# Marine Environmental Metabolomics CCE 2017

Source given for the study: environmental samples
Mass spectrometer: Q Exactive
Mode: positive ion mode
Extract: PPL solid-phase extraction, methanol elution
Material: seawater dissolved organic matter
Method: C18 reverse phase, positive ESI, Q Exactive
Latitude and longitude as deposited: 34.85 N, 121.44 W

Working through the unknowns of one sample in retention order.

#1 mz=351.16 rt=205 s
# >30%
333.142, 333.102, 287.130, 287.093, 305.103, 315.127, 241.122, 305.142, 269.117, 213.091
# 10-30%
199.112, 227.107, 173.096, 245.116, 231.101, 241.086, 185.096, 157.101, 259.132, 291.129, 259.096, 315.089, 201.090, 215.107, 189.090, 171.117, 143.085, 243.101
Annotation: Probably not a sample metabolite as such: calcium adduct ion, CaC16H27N2O4+.

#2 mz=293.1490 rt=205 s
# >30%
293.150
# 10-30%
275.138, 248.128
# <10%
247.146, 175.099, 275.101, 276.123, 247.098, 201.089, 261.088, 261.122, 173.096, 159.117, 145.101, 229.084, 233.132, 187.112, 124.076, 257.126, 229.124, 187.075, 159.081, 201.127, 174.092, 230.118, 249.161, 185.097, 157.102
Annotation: By mass alone: 159.117 C12H15+, 124.076 C7H10NO+.

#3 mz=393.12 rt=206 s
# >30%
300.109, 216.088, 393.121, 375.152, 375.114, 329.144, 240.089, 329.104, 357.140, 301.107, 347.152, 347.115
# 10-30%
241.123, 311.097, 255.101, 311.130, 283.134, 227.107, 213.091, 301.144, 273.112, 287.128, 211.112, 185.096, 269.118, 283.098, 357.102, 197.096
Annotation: No confident match or formula.

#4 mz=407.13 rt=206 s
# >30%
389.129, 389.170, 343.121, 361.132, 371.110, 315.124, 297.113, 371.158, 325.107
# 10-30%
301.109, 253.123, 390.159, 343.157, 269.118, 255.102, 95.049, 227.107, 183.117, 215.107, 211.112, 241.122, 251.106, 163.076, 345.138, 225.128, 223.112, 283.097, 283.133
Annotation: Probably not a sample metabolite as such: calcium adduct ion, CaC18H27N2O4S+.

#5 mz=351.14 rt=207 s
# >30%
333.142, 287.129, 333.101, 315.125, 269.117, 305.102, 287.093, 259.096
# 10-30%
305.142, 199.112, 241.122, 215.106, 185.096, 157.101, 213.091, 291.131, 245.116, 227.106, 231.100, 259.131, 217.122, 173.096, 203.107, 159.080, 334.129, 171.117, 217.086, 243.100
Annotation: Probably not a sample metabolite as such: calcium adduct ion, CaC18H28O2Cl+.

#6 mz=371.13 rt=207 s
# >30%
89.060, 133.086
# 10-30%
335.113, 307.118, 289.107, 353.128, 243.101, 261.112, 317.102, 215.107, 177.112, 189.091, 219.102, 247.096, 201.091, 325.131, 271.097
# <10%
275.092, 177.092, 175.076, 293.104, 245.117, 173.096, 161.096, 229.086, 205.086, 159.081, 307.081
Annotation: By mass alone: 133.086 C6H13O3+, 89.060 C4H9O2+.

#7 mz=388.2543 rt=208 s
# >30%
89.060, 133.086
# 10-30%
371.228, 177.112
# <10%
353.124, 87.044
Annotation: By mass alone: 133.086 C6H13O3+, 89.060 C4H9O2+.

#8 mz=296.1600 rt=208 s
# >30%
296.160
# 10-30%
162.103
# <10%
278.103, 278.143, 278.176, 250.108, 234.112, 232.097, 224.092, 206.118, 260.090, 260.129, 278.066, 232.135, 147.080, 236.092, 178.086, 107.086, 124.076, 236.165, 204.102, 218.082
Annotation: By mass alone: 162.103 C9H12N3+, 147.080 C10H11O+.

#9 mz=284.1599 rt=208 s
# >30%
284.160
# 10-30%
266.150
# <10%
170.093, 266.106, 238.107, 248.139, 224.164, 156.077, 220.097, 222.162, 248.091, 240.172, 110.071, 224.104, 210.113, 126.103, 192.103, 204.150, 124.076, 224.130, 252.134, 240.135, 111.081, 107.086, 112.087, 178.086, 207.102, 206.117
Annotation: By mass alone: 170.093 C7H12N3O2+, 156.077 C6H10N3O2+, 126.103 C6H12N3+, 124.076 C7H10NO+, 112.087 C5H10N3+, 111.081 C7H11O+, 110.071 C5H8N3+, 107.086 C8H11+.

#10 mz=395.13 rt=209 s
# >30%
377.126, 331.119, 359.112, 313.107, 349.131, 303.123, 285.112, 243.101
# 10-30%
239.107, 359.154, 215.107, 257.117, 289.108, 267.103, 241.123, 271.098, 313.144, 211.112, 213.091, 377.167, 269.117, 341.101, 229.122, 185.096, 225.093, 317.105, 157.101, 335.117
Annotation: Probably not a sample metabolite as such: calcium adduct ion, CaC17H27N2O4S+.

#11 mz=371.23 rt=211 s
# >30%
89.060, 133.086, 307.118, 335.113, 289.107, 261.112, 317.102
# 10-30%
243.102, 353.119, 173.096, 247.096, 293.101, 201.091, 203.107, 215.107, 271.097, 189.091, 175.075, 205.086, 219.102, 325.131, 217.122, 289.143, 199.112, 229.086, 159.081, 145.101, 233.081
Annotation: By mass alone: 133.086 C6H13O3+, 89.060 C4H9O2+.

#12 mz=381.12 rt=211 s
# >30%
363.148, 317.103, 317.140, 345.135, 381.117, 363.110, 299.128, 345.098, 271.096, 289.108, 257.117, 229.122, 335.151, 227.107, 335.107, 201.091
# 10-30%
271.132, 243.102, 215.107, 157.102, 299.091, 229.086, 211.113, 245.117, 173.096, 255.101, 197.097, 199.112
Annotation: Unknown.

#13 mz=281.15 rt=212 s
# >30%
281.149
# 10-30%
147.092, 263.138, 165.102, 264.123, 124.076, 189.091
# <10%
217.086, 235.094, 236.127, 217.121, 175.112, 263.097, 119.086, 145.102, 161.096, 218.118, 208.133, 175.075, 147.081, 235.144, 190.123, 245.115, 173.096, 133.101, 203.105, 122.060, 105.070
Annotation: By mass alone: 165.102 C9H13N2O+, 147.092 C9H11N2+, 133.101 C10H13+, 124.076 C7H10NO+, 122.060 C7H8NO+, 119.086 C9H11+, 105.070 C8H9+.

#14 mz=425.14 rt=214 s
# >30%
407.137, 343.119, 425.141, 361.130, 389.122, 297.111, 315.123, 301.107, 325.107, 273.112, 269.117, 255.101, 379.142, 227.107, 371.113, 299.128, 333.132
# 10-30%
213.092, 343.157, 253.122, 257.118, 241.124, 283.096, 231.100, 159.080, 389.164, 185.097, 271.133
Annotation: Probably not a sample metabolite as such: calcium adduct ion, CaC15H31NO8S+.

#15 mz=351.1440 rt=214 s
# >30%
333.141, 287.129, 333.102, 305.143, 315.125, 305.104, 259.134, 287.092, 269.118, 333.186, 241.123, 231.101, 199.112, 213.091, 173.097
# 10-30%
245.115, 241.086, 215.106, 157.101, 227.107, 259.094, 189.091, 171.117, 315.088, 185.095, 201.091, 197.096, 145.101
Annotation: By mass alone: 171.117 C13H15+.

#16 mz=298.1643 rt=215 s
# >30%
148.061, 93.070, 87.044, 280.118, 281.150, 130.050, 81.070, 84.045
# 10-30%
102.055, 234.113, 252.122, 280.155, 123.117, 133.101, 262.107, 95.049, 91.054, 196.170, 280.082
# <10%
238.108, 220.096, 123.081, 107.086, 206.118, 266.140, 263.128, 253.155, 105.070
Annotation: By mass alone: 148.061 C5H10NO4+, 133.101 C10H13+, 130.050 C5H8NO3+, 123.117 C9H15+, 123.081 C8H11O+, 107.086 C8H11+, 105.070 C8H9+, 102.055 C4H8NO2+, 95.049 C6H7O+, 93.070 C7H9+, 91.054 C7H7+, 87.044 C4H7O2+, 84.045 C4H6NO+, 81.070 C6H9+.

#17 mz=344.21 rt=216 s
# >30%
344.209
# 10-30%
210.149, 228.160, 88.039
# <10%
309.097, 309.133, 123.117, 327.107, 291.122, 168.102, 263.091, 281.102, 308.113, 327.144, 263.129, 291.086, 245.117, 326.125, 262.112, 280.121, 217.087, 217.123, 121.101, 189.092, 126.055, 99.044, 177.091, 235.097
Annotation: By mass alone: 126.055 C6H8NO2+, 123.117 C9H15+, 121.101 C9H13+, 99.044 C5H7O2+, 88.039 C3H6NO2+.

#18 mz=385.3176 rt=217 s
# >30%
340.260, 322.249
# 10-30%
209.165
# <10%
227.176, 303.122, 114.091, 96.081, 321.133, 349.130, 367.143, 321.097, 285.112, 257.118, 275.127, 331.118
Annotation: By mass alone: 114.091 C6H12NO+, 96.081 C6H10N+.

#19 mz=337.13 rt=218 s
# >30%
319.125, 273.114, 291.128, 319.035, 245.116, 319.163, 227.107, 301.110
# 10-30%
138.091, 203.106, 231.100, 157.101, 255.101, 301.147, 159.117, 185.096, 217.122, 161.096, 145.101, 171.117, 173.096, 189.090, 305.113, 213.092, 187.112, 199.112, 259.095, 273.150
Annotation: By mass alone: 171.117 C13H15+, 159.117 C12H15+, 138.091 C8H12NO+.
